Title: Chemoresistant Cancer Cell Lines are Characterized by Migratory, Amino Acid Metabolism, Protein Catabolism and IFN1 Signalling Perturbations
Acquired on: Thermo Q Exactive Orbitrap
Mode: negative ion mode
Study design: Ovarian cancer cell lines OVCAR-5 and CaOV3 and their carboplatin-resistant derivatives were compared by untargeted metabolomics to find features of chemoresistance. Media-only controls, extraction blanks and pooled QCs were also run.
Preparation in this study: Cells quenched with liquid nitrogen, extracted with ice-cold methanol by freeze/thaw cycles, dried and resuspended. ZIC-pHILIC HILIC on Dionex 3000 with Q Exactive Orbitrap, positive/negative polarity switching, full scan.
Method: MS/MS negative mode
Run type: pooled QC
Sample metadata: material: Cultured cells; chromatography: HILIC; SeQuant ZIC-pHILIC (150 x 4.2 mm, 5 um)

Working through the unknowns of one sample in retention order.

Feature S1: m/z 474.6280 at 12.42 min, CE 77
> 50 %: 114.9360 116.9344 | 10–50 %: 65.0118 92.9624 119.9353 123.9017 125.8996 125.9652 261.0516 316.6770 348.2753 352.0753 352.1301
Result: Likely inorganic or metal-containing ion. Estimated probability 0.80.

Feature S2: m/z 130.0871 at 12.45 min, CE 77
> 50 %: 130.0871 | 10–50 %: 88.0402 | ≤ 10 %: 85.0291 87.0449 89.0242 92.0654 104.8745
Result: Likely formula C6H13NO2 ([M-H]-, ion C6H12NO2-). Estimated probability 0.89.
Assigned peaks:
- 130.0871 C6H12NO2- precursor
- 88.0402 C3H6NO2- (loss of C3H6)
- 87.0449 C4H7O2- (loss of C2H5N)
- 85.0291 C4H5O2- (loss of C2H7N)

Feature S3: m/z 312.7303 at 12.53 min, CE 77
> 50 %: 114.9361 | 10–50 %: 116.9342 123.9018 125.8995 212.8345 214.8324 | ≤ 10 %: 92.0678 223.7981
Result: Likely inorganic or metal-containing ion. Estimated probability 0.80.

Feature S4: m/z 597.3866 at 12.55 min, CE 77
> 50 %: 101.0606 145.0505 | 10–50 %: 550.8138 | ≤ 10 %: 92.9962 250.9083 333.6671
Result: Tentative formulas, best first: C28H58N2O9P- (score 0.11, explains 62%).

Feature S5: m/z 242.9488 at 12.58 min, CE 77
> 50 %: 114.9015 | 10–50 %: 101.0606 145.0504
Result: No annotation.

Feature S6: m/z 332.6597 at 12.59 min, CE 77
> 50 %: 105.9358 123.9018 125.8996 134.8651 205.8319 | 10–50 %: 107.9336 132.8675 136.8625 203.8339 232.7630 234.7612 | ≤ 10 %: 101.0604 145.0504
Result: Likely inorganic or metal-containing ion. Estimated probability 0.80. The spectrum may be mixed.

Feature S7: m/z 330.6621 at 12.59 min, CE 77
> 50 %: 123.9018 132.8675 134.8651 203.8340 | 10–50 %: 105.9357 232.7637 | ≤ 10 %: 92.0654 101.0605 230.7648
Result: Likely inorganic or metal-containing ion. Estimated probability 0.80.

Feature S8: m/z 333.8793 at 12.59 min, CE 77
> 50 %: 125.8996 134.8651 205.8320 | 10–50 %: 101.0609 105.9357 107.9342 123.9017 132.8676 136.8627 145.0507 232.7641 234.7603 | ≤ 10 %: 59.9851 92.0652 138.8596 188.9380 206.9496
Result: Likely inorganic or metal-containing ion. Estimated probability 0.80.

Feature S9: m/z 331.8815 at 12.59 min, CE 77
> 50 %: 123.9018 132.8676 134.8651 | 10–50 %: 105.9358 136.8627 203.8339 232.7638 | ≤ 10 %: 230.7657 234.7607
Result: Likely inorganic or metal-containing ion. Estimated probability 0.80. The spectrum may be mixed.

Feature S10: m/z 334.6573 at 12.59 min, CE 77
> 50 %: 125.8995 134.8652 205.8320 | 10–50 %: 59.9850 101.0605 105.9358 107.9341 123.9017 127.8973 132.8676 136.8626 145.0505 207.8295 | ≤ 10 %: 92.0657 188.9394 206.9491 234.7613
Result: Likely inorganic or metal-containing ion. Estimated probability 0.80. The spectrum may be mixed.

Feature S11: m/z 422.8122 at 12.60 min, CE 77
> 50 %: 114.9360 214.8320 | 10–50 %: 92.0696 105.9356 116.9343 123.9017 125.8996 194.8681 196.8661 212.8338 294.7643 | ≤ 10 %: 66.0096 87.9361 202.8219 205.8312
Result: Likely inorganic or metal-containing ion. Estimated probability 0.80.

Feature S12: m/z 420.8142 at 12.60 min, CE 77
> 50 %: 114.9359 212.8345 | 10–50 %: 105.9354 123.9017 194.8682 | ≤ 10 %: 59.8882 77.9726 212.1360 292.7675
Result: Likely inorganic or metal-containing ion. Estimated probability 0.80.

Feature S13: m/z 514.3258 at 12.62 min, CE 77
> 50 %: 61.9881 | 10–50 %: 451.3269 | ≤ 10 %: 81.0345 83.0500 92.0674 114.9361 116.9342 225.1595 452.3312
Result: No confident match or formula.

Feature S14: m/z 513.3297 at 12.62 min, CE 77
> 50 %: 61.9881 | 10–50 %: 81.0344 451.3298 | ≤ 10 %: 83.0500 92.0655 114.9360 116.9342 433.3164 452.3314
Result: Not annotated.

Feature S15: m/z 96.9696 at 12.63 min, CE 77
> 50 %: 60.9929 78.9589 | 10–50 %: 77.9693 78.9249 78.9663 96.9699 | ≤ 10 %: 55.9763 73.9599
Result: Likely formula CH3ClO3 ([M-H]-, ion CH2ClO3-). Class: Carboxylic acids and derivatives. Estimated probability 0.73.
Assigned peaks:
- 96.9699 CH2ClO3- precursor
- 78.9589 CClO2- (loss of H2O)
- 60.9929 CHO3- (loss of HCl)
Structure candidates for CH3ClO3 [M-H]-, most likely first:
- chloromethanetriol, OC(O)(O)Cl (0.14)
- dihydroxymethyl hypochlorite, OC(O)OCl (0.07)
- OOC(O)Cl (in silico) (0.06)
- other (0.73)
